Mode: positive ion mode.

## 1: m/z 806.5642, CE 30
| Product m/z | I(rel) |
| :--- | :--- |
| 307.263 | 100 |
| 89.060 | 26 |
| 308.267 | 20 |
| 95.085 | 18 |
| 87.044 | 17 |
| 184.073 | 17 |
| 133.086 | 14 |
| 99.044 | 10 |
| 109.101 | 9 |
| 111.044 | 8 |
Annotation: By mass alone: 133.086 C6H13O3+, 111.044 C6H7O2+, 109.101 C8H13+, 99.044 C5H7O2+, 95.085 C7H11+, 89.060 C4H9O2+, 87.044 C4H7O2+. Often a marker: 89.060 (polyethylene glycol unit); isomers are possible. RT 420 s.

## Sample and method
Organism: Lacticaseibacillus casei
Instrument: Thermo Orbitrap Exploris 120
Method: positive ion mode, reversed phase
Dose: 1.5 mM
Time: 2 hours
Material: bacterial cells
Genotype: wild type
Treatment: hydrogen peroxide oxidative stress
Medium: MRS
Title: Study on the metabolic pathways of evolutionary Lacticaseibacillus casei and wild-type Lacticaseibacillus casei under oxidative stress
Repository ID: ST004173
